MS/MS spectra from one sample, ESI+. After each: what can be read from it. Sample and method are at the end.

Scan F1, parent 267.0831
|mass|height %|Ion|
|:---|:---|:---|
|166.0855|1||
|169.0853|1|C9H13O3+ (C2H3NaO3 lost)|
|179.0680|1|C8H12NaO3+ (C3H4O3 lost)|
|193.0829|4|C9H14NaO3+ (C2H2O3 lost)|
|205.0830|2|C10H14NaO3+ (CH2O3 lost)|
|207.0640|1|C11H11O4+ (H5NaO2 lost)|
|209.0779|1|C9H14NaO4+ (C2H2O2 lost)|
|221.0774|5|C10H14NaO4+ (CH2O2 lost)|
|225.1261|2||
|235.1064|2||
|249.0716|7|C11H14NaO5+ (H2O lost)|
|249.1254|8||
|249.1600|6||
|267.0829|100|precursor|
-> Likely formula C11H16O6 ([M+Na]+, ion C11H16NaO6+). Retention 126 s.

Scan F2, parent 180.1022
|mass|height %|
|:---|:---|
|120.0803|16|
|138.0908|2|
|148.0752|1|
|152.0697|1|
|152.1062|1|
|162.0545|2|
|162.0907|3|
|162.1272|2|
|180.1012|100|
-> Neutral losses: H2O to 162.0907, C2H2O to 138.0908, C2H4O2 to 120.0803. By mass alone: 152.1062 C9H14NO+, 152.0697 C8H10NO2+, 138.0908 C8H12NO+, 120.0803 C8H10N+. Retention 128 s.

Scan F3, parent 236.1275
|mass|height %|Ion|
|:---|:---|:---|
|152.0421|1||
|176.1065|13|C11H14NO+ (C2H4O2 lost)|
|178.0851|1|C10H12NO2+ (C3H6O lost)|
|190.0845|1|C11H12NO2+ (C2H6O lost)|
|190.1213|1|C12H16NO+ (CH2O2 lost)|
|194.0913|1||
|204.1015|3|C12H14NO2+ (CH4O lost)|
|208.0937|1||
|218.0430|1||
|218.0798|2||
|218.1168|6|C13H16NO2+ (H2O lost)|
|218.1528|2||
|236.1274|100|precursor|
-> Likely formula C13H17NO3 ([M+H]+, ion C13H18NO3+). Retention 128 s.

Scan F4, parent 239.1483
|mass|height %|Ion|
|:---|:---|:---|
|89.0592|100|C4H9O2+|
|107.0698|8|C4H11O3+|
|130.0857|2||
|133.0854|69|C6H13O3+|
|151.0960|7|C6H15O4+ (C4H8O2 lost)|
|177.0889|3||
|177.1115|7|C8H17O4+ (C2H6O2 lost)|
|179.1178|3||
|193.0842|3||
|195.1224|4|C8H19O5+ (C2H4O lost)|
|221.0761|6||
|221.0940|2||
|221.1302|3||
-> [M+H]+ of C10H22O6; best candidate, uncertain: pentaethylene glycol, OCCOCCOCCOCCOCCO. Class: Organooxygen compounds. Retention 133 s.
Ranked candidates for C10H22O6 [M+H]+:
pentaethylene glycol, OCCOCCOCCOCCOCCO: 0.61
not listed: 0.39

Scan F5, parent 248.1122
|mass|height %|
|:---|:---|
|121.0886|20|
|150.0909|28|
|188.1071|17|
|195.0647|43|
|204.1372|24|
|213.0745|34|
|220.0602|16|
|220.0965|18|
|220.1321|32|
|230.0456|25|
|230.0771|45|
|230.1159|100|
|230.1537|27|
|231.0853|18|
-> Tentative composition C10H18NO6+. Retention 134 s.

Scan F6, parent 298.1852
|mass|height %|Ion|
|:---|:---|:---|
|89.0592|29|C4H9O2+|
|103.0385|68|C4H7O3+|
|121.0853|43|C5H13O3+|
|131.0701|44|C6H11O3+|
|133.0853|58|C6H13O3+|
|147.0649|16|C6H11O4+|
|207.1219|100|C9H19O5+ (C3H9NO2 lost)|
|235.1159|40|C10H19O6+ (C2H9NO lost)|
|253.1275|84|C10H21O7+ (C2H7N lost)|
|262.1066|21||
|266.1026|15||
|280.0839|43||
|280.1171|56||
|280.1550|35||
-> Likely formula C12H24O7 ([M+NH4]+, ion C12H28NO7+). Retention 135 s.
Ranked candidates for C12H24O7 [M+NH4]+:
CCOC(=O)COCCOCCOCCOCCO: 0.26
not listed: 0.74

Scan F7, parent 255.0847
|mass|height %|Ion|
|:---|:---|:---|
|149.0594|1|C9H9O2+|
|167.0688|2|C9H11O3+ (CH5NaO3 lost)|
|177.0548|1|C10H9O3+ (H7NaO3 lost)|
|177.0900|1||
|181.0848|1|C10H13O3+ (H3NaO3 lost)|
|191.0689|2||
|193.0830|4|C9H14NaO3+ (CH2O3 lost)|
|195.0639|2|C10H11O4+ (H5NaO2 lost)|
|209.0784|4|C9H14NaO4+ (CH2O2 lost)|
|223.1076|1||
|237.0723|18|C10H14NaO5+ (H2O lost)|
|237.1258|4||
|237.1590|4||
|255.0830|100|precursor|
-> Tentative composition C10H16NaO6+. Retention 140 s.

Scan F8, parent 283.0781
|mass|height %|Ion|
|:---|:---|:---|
|89.0592|8|C4H9O2+|
|133.0851|4|C6H13O3+|
|193.0839|2||
|195.0625|3|C8H12NaO4+ (C3H4O3 lost)|
|221.0784|2|C10H14NaO4+ (CH2O3 lost)|
|221.1136|3||
|223.0586|2|C11H11O5+ (H5NaO2 lost)|
|237.0723|3|C10H14NaO5+ (CH2O2 lost)|
|239.0880|2|C10H16NaO5+ (CO2 lost)|
|265.0671|8|C11H14NaO6+ (H2O lost)|
|265.0996|3||
|265.1225|2||
|265.1535|8||
|283.0786|100|precursor|
-> Likely formula C11H16O7 ([M+Na]+, ion C11H16NaO7+). Retention 142 s.

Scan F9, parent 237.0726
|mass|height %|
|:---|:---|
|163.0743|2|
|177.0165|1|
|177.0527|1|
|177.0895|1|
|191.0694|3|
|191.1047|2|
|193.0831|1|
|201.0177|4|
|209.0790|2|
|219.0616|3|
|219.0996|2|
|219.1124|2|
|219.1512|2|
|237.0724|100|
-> The ion is C10H14NaO5+. This scan alone may not settle the call. Retention 144 s.

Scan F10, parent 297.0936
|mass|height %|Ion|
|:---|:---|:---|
|137.0572|1|C6H10NaO2+|
|181.0462|2|C7H10NaO4+|
|209.0784|3|C9H14NaO4+ (C3H4O3 lost)|
|233.0792|1||
|235.0933|7|C11H16NaO4+ (CH2O3 lost)|
|237.0735|1||
|251.0854|2||
|253.1045|1|C11H18NaO5+ (CO2 lost)|
|261.1612|1||
|265.1181|1||
|279.0823|19|C12H16NaO6+ (H2O lost)|
|279.1348|3||
|279.1693|6||
|297.0931|100|precursor|
-> Likely formula C12H18O7 ([M+Na]+, ion C12H18NaO7+). This scan alone may not settle the call. Retention 144 s.

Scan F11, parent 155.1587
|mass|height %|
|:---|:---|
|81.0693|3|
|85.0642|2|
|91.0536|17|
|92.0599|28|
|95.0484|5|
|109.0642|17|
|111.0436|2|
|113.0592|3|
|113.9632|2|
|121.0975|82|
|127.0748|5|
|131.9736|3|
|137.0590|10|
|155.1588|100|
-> No confident match or formula. Retention 146 s.

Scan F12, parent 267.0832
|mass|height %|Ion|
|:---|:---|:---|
|169.0856|1|C9H13O3+ (C2H3NaO3 lost)|
|193.0491|1|C10H9O4+ (CH7NaO2 lost)|
|193.0860|1|C11H13O3+ (H3NaO3 lost)|
|203.0713|1||
|207.0653|1|C11H11O4+ (H5NaO2 lost)|
|209.0781|1|C9H14NaO4+ (C2H2O2 lost)|
|221.0781|1|C10H14NaO4+ (CH2O2 lost)|
|223.0950|1||
|235.1130|1||
|237.1601|1||
|249.0722|2|C11H14NaO5+ (H2O lost)|
|249.1293|2||
|249.1599|2||
|267.0829|100|precursor|
-> Likely formula C11H16O6 ([M+Na]+, ion C11H16NaO6+). Retention 153 s.

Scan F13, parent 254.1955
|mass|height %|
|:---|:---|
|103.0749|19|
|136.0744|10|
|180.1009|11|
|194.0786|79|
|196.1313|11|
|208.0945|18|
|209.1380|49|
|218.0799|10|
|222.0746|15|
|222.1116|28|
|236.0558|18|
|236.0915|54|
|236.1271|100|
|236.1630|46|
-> Tentative composition C11H28NO5+. This scan alone may not settle the call. Retention 153 s.

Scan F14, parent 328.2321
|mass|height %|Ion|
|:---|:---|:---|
|89.0592|68|C4H9O2+|
|107.0698|7|C4H11O3+|
|133.0854|100|C6H13O3+|
|151.0965|4|C6H15O4+|
|177.1116|36|C8H17O4+|
|195.1219|8|C8H19O5+|
|221.1372|2||
|239.1484|10|C10H23O6+ (C4H11NO lost)|
|283.1742|96|C12H27O7+ (C2H7N lost)|
|310.1656|2||
-> [M+NH4]+ of C14H30O7; best candidate, uncertain: CCOCCOCCOCCOCCOCCOCCO. Class: Organooxygen compounds. Retention 158 s.
Ranked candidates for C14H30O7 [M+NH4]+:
CCOCCOCCOCCOCCOCCOCCO: 0.63
not listed: 0.37

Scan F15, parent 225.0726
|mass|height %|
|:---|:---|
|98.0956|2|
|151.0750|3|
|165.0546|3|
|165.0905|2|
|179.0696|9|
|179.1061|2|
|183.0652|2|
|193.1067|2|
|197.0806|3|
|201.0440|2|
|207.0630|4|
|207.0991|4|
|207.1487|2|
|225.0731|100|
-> The ion is C9H14NaO5+. This scan alone may not settle the call. Retention 162 s.

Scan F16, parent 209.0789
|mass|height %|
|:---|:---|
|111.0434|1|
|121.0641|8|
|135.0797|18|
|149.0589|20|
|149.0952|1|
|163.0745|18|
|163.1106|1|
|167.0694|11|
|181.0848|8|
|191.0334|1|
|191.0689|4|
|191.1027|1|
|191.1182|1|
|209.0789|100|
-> Neutral losses: C2H2O to 167.0694, CH2O2 to 163.0745, C2H4O2 to 149.0589, C2H2O3 to 135.0797. By mass alone: 149.0952 C10H13O+, 135.0797 C9H11O+, 121.0641 C8H9O+. Retention 167 s.

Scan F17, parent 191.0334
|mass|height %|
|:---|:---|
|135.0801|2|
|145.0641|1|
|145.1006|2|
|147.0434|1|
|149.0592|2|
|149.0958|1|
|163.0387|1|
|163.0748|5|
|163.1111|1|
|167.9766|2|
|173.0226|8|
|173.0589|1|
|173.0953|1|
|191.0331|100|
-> Likely formula C10H6O4 ([M+H]+, ion C10H7O4+). Retention 167 s.

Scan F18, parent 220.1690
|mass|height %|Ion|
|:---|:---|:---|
|138.0546|1||
|138.0908|7|C8H12NO+ (C6H10 lost)|
|174.0919|1||
|192.1022|1||
|196.9741|1||
|202.0852|1||
|202.1214|3||
|214.9854|1||
|220.1686|100|precursor|
-> Likely formula C14H21NO ([M+H]+, ion C14H22NO+). Retention 168 s.

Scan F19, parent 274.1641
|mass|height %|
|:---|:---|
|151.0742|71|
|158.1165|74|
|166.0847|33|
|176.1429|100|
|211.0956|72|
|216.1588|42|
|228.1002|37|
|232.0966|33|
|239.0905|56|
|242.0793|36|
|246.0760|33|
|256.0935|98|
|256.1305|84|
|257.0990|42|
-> By mass alone: 158.1165 C8H16NO2+. Retention 173 s.

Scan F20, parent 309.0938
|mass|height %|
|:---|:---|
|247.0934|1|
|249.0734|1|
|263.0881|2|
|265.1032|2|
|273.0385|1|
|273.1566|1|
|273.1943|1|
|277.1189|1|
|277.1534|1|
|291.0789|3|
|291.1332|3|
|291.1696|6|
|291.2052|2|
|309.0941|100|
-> Likely formula C13H18O7 ([M+Na]+, ion C13H18NaO7+). Retention 176 s.

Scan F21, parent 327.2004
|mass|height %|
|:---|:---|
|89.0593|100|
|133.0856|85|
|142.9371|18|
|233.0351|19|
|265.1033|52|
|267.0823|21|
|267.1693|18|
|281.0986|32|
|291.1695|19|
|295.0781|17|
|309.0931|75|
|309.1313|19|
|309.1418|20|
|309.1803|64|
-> [M+H]+ of C14H30O8; best candidate, uncertain: heptaethylene glycol, OCCOCCOCCOCCOCCOCCOCCO. Retention 179 s.

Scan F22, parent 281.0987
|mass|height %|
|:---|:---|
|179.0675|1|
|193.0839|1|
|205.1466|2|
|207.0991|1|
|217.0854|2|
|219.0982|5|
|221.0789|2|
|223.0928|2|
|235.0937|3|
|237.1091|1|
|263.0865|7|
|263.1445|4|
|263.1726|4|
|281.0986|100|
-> Likely formula C12H18O6 ([M+Na]+, ion C12H18NaO6+). Retention 182 s.

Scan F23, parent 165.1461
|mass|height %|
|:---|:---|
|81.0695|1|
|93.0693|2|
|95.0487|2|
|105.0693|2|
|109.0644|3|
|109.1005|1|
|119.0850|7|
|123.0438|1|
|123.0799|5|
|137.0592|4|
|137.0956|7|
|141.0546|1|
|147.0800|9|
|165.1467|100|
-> Tentative composition C11H18N+. What was isolated is the M+1 isotope of that ion. Retention 184 s.

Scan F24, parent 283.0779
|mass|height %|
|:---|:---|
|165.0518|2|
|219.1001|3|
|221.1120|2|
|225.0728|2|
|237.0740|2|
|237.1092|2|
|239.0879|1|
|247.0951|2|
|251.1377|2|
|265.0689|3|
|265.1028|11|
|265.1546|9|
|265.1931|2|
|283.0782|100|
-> The ion is C11H16NaO7+. This scan alone may not settle the call. Retention 185 s.

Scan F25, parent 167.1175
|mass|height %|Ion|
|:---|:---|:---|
|84.0803|2|C5H10N+ (C4H5NO lost)|
|93.0693|1|C7H9+ (C2H6N2O lost)|
|107.0486|5|C7H7O+ (C2H8N2 lost)|
|107.0848|2|C8H11+ (CH4N2O lost)|
|109.0641|1|C7H9O+ (C2H6N2 lost)|
|121.0643|2|C8H9O+ (CH6N2 lost)|
|121.1007|1||
|125.0592|2||
|125.0957|1|C8H13O+ (CH2N2 lost)|
|135.0441|1||
|139.0748|4||
|149.0592|2||
|149.0957|2||
|167.1172|100|precursor|
-> Likely formula C9H14N2O ([M+H]+, ion C9H15N2O+). Retention 192 s.

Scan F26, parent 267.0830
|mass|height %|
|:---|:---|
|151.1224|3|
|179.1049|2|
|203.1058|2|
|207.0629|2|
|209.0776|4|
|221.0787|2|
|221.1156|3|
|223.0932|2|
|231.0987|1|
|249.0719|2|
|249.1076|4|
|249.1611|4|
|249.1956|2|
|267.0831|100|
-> The ion is C11H16NaO6+. This ion alone may not settle the call. Retention 194 s.

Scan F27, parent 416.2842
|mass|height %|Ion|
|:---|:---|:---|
|89.0592|72|C4H9O2+|
|100.0756|4||
|103.0386|11|C4H7O3+|
|133.0854|100|C6H13O3+|
|134.1062|4||
|177.1112|33|C8H17O4+|
|221.1388|8||
|262.1147|4||
|283.1752|6||
|311.1606|5||
|328.7948|5||
|355.0030|4||
|363.8560|4||
|371.2261|25|C16H35O9+ (C2H7N lost)|
-> Likely formula C18H38O9 ([M+NH4]+, ion C18H42NO9+). Class: Organooxygen compounds. Retention 195 s.
Ranked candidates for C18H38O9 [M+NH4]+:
3,6,9,12,15,18,21,24-octaoxahexacosan-1-ol, CCOCCOCCOCCOCCOCCOCCOCCOCCO: 0.41
not listed: 0.59

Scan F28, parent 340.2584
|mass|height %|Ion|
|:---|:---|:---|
|114.0908|2||
|209.1642|14|C12H21N2O+|
|226.1907|2||
|227.1748|15|C12H23N2O2+|
|322.2478|100|C18H32N3O2+ (H2O lost)|
|340.2582|92|precursor|
-> [M+H]+ of C18H33N3O3, probably O=C1CCCCCNC(=O)CCCCCNC(=O)CCCCCN1. Class: Lactams. Retention 199 s.
Ranked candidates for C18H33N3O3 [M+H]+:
O=C1CCCCCNC(=O)CCCCCNC(=O)CCCCCN1: 0.75
not listed: 0.25

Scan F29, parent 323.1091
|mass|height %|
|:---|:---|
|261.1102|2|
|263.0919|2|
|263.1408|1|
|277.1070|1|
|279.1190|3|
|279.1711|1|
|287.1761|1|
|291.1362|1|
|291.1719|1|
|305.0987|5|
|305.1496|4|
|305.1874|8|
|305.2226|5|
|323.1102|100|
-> The ion is C14H20NaO7+. This scan alone may not settle the call. Retention 203 s.

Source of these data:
Source given for the study: environmental samples
Instrument: LTQ Orbitrap Elite
Study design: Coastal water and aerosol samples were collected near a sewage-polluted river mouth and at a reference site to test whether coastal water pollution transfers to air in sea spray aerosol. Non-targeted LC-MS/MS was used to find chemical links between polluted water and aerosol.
Run details: material: sea spray aerosol on filter
Dataset: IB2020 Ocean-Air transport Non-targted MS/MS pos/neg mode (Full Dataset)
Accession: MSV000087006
